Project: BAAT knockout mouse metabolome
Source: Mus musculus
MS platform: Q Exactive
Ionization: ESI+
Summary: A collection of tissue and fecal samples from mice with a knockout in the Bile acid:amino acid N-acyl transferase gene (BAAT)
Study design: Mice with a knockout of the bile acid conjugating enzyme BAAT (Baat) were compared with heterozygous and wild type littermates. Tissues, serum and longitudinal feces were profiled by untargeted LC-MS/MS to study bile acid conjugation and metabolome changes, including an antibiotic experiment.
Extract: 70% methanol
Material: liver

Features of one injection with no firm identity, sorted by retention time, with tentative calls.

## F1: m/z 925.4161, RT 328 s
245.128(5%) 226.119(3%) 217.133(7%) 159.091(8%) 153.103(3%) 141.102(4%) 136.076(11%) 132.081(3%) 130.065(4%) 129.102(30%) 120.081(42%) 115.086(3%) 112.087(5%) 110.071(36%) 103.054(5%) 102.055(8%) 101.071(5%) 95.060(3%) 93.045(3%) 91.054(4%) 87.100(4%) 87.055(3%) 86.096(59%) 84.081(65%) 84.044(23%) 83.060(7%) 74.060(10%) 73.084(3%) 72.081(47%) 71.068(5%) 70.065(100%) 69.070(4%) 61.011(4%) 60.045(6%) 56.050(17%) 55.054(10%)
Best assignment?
Small ions: 159.091 C10H11N2+, 136.076 C8H10NO+, 110.071 C5H8N3+, 103.054 C8H7+, 102.055 C4H8NO2+, 101.071 C4H9N2O+, 86.096 C5H12N+, 84.081 C5H10N+, 84.044 C4H6NO+, 83.060 C4H7N2+, 74.060 C3H8NO+, 72.081 C4H10N+, 70.065 C4H8N+, 60.045 C2H6NO+, 56.050 C3H6N+, 55.054 C4H7+. Often a marker: 110.071 (histidine immonium), 86.096 (leucine or isoleucine immonium), 84.081 (lysine or pipecolate immonium); isomers are possible.

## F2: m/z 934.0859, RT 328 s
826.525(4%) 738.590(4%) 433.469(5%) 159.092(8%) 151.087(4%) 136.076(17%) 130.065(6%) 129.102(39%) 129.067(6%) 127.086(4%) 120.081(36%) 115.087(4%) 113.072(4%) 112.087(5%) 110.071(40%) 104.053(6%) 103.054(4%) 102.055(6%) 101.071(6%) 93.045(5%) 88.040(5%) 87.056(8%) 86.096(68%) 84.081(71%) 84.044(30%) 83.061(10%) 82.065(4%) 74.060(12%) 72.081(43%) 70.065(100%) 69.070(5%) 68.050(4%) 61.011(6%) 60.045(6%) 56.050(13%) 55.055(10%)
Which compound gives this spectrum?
Small ions: 159.092 C10H11N2+, 136.076 C8H10NO+, 130.065 C9H8N+, 110.071 C5H8N3+, 102.055 C4H8NO2+, 101.071 C4H9N2O+, 93.045 C5H5N2+, 87.056 C3H7N2O+, 86.096 C5H12N+, 84.081 C5H10N+, 84.044 C4H6NO+, 83.061 C4H7N2+, 74.060 C3H8NO+, 72.081 C4H10N+, 70.065 C4H8N+, 69.070 C5H9+, 60.045 C2H6NO+, 56.050 C3H6N+, 55.055 C4H7+. Often a marker: 136.076 (tyrosine immonium), 110.071 (histidine immonium), 86.096 (leucine or isoleucine immonium); isomers are possible.

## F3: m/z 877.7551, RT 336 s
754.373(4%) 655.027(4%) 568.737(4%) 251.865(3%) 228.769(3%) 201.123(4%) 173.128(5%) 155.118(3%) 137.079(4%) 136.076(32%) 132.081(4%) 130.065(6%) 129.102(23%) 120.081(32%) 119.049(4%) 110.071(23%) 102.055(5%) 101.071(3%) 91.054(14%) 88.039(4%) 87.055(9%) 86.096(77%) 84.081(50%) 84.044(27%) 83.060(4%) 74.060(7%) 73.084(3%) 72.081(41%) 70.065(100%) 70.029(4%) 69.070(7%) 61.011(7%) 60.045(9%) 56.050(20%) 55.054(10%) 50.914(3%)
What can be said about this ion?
Small ions: 136.076 C8H10NO+, 130.065 C9H8N+, 102.055 C4H8NO2+, 91.054 C7H7+, 87.055 C3H7N2O+, 86.096 C5H12N+, 84.081 C5H10N+, 84.044 C4H6NO+, 74.060 C3H8NO+, 72.081 C4H10N+, 70.065 C4H8N+, 69.070 C5H9+, 60.045 C2H6NO+, 56.050 C3H6N+, 55.054 C4H7+. Often a marker: 136.076 (tyrosine immonium), 86.096 (leucine or isoleucine immonium), 84.081 (lysine or pipecolate immonium); isomers are possible.

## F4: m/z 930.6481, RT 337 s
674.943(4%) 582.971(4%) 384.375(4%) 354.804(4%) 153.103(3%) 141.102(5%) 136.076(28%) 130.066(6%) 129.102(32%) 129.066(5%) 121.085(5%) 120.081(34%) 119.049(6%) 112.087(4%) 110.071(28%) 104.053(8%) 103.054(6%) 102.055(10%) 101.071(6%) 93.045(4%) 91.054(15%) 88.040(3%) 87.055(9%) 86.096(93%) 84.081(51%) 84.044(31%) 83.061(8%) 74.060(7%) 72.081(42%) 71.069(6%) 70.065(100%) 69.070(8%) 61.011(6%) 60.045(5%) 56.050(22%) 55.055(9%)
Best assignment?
Small ions: 136.076 C8H10NO+, 130.066 C9H8N+, 110.071 C5H8N3+, 103.054 C8H7+, 102.055 C4H8NO2+, 101.071 C4H9N2O+, 91.054 C7H7+, 87.055 C3H7N2O+, 86.096 C5H12N+, 84.081 C5H10N+, 84.044 C4H6NO+, 83.061 C4H7N2+, 74.060 C3H8NO+, 72.081 C4H10N+, 70.065 C4H8N+, 69.070 C5H9+, 60.045 C2H6NO+, 56.050 C3H6N+, 55.055 C4H7+. Often a marker: 136.076 (tyrosine immonium), 110.071 (histidine immonium), 86.096 (leucine or isoleucine immonium); isomers are possible.

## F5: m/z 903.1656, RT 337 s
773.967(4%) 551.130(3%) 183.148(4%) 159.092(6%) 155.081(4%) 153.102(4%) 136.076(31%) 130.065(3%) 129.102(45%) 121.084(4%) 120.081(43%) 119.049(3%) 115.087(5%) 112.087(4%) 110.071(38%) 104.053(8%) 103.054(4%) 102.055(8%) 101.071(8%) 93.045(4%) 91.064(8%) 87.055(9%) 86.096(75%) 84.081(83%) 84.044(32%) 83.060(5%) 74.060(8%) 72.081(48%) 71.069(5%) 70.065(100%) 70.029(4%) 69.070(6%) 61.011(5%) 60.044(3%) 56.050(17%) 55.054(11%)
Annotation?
Small ions: 159.092 C10H11N2+, 136.076 C8H10NO+, 115.087 C5H11N2O+, 110.071 C5H8N3+, 102.055 C4H8NO2+, 101.071 C4H9N2O+, 87.055 C3H7N2O+, 86.096 C5H12N+, 84.081 C5H10N+, 84.044 C4H6NO+, 83.060 C4H7N2+, 74.060 C3H8NO+, 72.081 C4H10N+, 70.065 C4H8N+, 69.070 C5H9+, 56.050 C3H6N+, 55.054 C4H7+. Often a marker: 136.076 (tyrosine immonium), 110.071 (histidine immonium), 86.096 (leucine or isoleucine immonium); isomers are possible.

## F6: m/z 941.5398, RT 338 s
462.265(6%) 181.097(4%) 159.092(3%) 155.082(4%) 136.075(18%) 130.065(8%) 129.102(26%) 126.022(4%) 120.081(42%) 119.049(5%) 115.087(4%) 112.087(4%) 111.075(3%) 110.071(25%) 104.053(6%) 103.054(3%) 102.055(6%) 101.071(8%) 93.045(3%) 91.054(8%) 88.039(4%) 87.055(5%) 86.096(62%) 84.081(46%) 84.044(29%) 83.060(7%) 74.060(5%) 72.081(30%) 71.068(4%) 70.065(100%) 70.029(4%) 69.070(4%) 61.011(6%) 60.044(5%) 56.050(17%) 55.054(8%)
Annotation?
Small ions: 130.065 C9H8N+, 110.071 C5H8N3+, 102.055 C4H8NO2+, 101.071 C4H9N2O+, 91.054 C7H7+, 86.096 C5H12N+, 84.081 C5H10N+, 84.044 C4H6NO+, 83.060 C4H7N2+, 72.081 C4H10N+, 70.065 C4H8N+, 56.050 C3H6N+, 55.054 C4H7+. Often a marker: 110.071 (histidine immonium), 86.096 (leucine or isoleucine immonium), 84.081 (lysine or pipecolate immonium); isomers are possible.

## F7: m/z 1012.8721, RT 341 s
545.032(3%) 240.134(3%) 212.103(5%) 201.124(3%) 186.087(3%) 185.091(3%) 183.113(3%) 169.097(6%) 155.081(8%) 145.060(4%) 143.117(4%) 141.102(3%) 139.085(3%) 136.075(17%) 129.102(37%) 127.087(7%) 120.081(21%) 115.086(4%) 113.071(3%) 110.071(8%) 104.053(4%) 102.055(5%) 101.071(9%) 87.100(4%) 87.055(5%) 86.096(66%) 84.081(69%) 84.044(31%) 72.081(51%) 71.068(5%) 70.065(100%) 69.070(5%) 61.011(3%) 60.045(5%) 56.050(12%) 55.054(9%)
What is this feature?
Small ions: 169.097 C8H13N2O2+, 155.081 C7H11N2O2+, 136.075 C8H10NO+, 127.087 C6H11N2O+, 110.071 C5H8N3+, 101.071 C4H9N2O+, 86.096 C5H12N+, 84.081 C5H10N+, 84.044 C4H6NO+, 72.081 C4H10N+, 70.065 C4H8N+, 69.070 C5H9+, 60.045 C2H6NO+, 56.050 C3H6N+, 55.054 C4H7+. Often a marker: 136.075 (tyrosine immonium), 86.096 (leucine or isoleucine immonium), 84.081 (lysine or pipecolate immonium); isomers are possible.

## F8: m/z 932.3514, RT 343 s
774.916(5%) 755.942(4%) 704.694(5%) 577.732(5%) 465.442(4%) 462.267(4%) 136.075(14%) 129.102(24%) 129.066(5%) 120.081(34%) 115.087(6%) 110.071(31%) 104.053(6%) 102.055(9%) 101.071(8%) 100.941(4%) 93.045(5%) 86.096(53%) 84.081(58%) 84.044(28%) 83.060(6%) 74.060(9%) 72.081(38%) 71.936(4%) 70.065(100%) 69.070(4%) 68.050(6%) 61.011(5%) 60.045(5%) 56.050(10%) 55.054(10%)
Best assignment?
Small ions: 136.075 C8H10NO+, 129.066 C5H9N2O2+, 115.087 C5H11N2O+, 110.071 C5H8N3+, 102.055 C4H8NO2+, 101.071 C4H9N2O+, 86.096 C5H12N+, 84.081 C5H10N+, 84.044 C4H6NO+, 83.060 C4H7N2+, 74.060 C3H8NO+, 72.081 C4H10N+, 70.065 C4H8N+, 68.050 C4H6N+, 56.050 C3H6N+, 55.054 C4H7+. Often a marker: 110.071 (histidine immonium), 86.096 (leucine or isoleucine immonium), 84.081 (lysine or pipecolate immonium); isomers are possible.

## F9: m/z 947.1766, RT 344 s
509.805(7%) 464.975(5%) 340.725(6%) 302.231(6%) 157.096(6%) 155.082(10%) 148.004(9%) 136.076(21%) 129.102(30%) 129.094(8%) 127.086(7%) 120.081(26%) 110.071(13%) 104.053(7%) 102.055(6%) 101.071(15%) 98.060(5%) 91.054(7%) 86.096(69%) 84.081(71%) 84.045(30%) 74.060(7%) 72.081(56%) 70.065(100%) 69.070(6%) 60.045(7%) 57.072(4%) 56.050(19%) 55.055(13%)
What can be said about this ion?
Small ions: 155.082 C7H11N2O2+, 136.076 C8H10NO+, 127.086 C6H11N2O+, 102.055 C4H8NO2+, 101.071 C4H9N2O+, 91.054 C7H7+, 86.096 C5H12N+, 84.081 C5H10N+, 84.045 C4H6NO+, 74.060 C3H8NO+, 72.081 C4H10N+, 70.065 C4H8N+, 69.070 C5H9+, 60.045 C2H6NO+, 56.050 C3H6N+, 55.055 C4H7+. Often a marker: 136.076 (tyrosine immonium), 86.096 (leucine or isoleucine immonium), 84.081 (lysine or pipecolate immonium); isomers are possible.

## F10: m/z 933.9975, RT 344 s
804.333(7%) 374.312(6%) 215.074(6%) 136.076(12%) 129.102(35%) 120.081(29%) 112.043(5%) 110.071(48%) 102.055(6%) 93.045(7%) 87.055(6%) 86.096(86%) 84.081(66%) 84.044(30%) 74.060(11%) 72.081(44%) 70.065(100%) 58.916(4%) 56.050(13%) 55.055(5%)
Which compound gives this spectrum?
Small ions: 136.076 C8H10NO+, 110.071 C5H8N3+, 102.055 C4H8NO2+, 93.045 C5H5N2+, 87.055 C3H7N2O+, 86.096 C5H12N+, 84.081 C5H10N+, 84.044 C4H6NO+, 74.060 C3H8NO+, 72.081 C4H10N+, 70.065 C4H8N+, 56.050 C3H6N+. Often a marker: 110.071 (histidine immonium), 86.096 (leucine or isoleucine immonium), 84.081 (lysine or pipecolate immonium); isomers are possible.

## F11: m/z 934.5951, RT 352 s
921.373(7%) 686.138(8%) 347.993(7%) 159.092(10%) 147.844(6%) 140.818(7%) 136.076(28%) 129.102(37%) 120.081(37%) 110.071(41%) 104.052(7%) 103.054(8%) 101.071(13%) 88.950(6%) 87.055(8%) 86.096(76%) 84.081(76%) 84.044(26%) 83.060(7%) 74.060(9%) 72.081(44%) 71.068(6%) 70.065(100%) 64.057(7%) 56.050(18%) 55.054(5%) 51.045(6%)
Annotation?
Small ions: 159.092 C10H11N2+, 136.076 C8H10NO+, 110.071 C5H8N3+, 103.054 C8H7+, 101.071 C4H9N2O+, 87.055 C3H7N2O+, 86.096 C5H12N+, 84.081 C5H10N+, 84.044 C4H6NO+, 83.060 C4H7N2+, 74.060 C3H8NO+, 72.081 C4H10N+, 70.065 C4H8N+, 56.050 C3H6N+, 55.054 C4H7+. Often a marker: 136.076 (tyrosine immonium), 110.071 (histidine immonium), 86.096 (leucine or isoleucine immonium); isomers are possible.

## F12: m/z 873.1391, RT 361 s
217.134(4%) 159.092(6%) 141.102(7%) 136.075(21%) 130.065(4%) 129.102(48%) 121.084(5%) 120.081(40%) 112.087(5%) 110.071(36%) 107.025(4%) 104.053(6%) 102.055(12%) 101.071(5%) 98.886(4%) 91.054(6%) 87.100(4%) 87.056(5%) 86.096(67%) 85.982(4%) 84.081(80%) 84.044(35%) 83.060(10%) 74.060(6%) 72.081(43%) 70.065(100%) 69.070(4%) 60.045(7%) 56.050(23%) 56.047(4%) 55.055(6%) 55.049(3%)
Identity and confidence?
Small ions: 159.092 C10H11N2+, 136.075 C8H10NO+, 110.071 C5H8N3+, 102.055 C4H8NO2+, 101.071 C4H9N2O+, 91.054 C7H7+, 86.096 C5H12N+, 84.081 C5H10N+, 84.044 C4H6NO+, 83.060 C4H7N2+, 74.060 C3H8NO+, 72.081 C4H10N+, 70.065 C4H8N+, 60.045 C2H6NO+, 56.050 C3H6N+, 55.055 C4H7+. Often a marker: 136.075 (tyrosine immonium), 110.071 (histidine immonium), 86.096 (leucine or isoleucine immonium); isomers are possible.

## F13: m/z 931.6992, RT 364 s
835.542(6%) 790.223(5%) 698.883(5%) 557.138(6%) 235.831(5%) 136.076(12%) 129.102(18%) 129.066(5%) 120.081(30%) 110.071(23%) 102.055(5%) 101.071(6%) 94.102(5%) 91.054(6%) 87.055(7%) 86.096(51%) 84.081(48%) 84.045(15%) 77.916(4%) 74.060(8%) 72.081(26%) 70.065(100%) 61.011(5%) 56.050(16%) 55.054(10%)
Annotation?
Small ions: 136.076 C8H10NO+, 110.071 C5H8N3+, 102.055 C4H8NO2+, 101.071 C4H9N2O+, 91.054 C7H7+, 87.055 C3H7N2O+, 86.096 C5H12N+, 84.081 C5H10N+, 84.045 C4H6NO+, 74.060 C3H8NO+, 72.081 C4H10N+, 70.065 C4H8N+, 56.050 C3H6N+, 55.054 C4H7+. Often a marker: 110.071 (histidine immonium), 86.096 (leucine or isoleucine immonium), 84.081 (lysine or pipecolate immonium); isomers are possible.

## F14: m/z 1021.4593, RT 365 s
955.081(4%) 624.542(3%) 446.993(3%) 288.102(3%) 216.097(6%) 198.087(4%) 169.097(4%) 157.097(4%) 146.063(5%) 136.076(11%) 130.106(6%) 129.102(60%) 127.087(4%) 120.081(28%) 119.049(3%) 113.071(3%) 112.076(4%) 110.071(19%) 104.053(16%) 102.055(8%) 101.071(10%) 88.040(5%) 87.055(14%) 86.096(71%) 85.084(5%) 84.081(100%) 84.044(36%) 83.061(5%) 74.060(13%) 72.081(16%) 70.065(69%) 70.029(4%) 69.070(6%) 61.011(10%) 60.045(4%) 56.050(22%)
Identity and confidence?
Small ions: 136.076 C8H10NO+, 110.071 C5H8N3+, 102.055 C4H8NO2+, 101.071 C4H9N2O+, 88.040 C3H6NO2+, 87.055 C3H7N2O+, 86.096 C5H12N+, 84.081 C5H10N+, 84.044 C4H6NO+, 74.060 C3H8NO+, 72.081 C4H10N+, 70.065 C4H8N+, 69.070 C5H9+, 56.050 C3H6N+. Often a marker: 110.071 (histidine immonium), 86.096 (leucine or isoleucine immonium), 84.081 (lysine or pipecolate immonium); isomers are possible.

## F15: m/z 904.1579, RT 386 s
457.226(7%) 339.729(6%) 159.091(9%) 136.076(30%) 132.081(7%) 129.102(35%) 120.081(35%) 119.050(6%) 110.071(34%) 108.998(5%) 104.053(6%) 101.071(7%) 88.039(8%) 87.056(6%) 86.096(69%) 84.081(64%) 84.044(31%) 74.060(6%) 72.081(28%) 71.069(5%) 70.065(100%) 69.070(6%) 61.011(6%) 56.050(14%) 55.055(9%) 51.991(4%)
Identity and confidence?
Small ions: 159.091 C10H11N2+, 136.076 C8H10NO+, 132.081 C9H10N+, 110.071 C5H8N3+, 101.071 C4H9N2O+, 88.039 C3H6NO2+, 87.056 C3H7N2O+, 86.096 C5H12N+, 84.081 C5H10N+, 84.044 C4H6NO+, 74.060 C3H8NO+, 72.081 C4H10N+, 70.065 C4H8N+, 69.070 C5H9+, 56.050 C3H6N+, 55.055 C4H7+. Often a marker: 136.076 (tyrosine immonium), 110.071 (histidine immonium), 86.096 (leucine or isoleucine immonium); isomers are possible.

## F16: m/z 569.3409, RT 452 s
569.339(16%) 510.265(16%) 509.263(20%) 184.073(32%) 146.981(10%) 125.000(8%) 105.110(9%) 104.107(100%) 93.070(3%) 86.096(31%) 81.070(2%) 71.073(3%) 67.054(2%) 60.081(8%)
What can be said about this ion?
Probably LPC 22:6, C30H50NO7P, as [M+H]+. The selected precursor is its M+1 isotope peak. Confidence 0.75.
